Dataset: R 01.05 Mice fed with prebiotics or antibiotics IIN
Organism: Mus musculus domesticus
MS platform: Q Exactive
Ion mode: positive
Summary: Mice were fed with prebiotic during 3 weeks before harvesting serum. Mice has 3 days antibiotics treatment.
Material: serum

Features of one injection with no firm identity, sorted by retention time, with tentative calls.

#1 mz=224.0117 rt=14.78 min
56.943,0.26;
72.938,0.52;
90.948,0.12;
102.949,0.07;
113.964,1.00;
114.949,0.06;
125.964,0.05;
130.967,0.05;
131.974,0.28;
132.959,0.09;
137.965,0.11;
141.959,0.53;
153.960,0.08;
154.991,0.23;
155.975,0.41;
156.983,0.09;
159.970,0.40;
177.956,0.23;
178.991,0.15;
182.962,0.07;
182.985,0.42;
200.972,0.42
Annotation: Likely inorganic or metal-containing ion. Confidence 0.80.

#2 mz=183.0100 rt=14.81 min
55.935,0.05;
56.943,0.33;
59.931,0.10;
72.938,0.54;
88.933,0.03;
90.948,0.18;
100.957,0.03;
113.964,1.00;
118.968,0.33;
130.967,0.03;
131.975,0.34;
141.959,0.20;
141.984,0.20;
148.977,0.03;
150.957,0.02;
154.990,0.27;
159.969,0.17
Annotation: Likely inorganic or metal-containing ion. Confidence 0.80.

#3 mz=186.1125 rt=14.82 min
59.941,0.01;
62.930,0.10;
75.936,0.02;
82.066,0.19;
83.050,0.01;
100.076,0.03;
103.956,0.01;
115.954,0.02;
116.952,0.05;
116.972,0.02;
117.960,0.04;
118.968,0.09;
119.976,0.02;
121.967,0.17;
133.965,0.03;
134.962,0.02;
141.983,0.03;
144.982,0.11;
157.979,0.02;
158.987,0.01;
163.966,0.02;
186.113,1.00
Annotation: Likely inorganic or metal-containing ion. A better scan would help confirm this. Confidence 0.53.

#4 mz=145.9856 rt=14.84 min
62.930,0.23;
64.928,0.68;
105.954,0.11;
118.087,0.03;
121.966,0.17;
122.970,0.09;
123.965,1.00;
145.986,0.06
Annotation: Likely inorganic or metal-containing ion. Confidence 0.80.

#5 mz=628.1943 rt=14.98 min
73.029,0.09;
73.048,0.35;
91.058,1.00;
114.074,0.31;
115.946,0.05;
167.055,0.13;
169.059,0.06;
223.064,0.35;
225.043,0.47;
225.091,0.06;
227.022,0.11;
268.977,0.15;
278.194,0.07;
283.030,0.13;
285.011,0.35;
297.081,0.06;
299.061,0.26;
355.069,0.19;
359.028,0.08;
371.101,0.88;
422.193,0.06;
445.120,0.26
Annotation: Likely siloxane background ion. Confidence 0.95.

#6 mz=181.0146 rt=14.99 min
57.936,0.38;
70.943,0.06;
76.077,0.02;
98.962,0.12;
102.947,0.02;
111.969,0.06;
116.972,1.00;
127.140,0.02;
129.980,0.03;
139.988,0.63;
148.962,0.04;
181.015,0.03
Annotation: Likely inorganic or metal-containing ion. Confidence 0.80.

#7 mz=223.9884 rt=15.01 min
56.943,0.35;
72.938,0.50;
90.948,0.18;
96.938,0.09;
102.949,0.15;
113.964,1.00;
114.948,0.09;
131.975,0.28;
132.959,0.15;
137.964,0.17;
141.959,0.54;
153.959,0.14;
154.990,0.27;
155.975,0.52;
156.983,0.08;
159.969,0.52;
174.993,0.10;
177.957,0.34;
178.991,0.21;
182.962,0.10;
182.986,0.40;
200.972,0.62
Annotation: Likely inorganic or metal-containing ion. Confidence 0.80.

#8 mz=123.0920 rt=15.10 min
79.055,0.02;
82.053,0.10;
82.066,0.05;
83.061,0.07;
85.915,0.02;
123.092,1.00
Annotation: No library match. Candidate ion formulas, none certain: C7H11N2+, score 0.81. Top candidate: [M+H]+ of C7H10N2. Under C7H11N2+: main product ions: 83.061 C4H7N2+, 82.066 C5H8N+, 79.055 C6H7+.
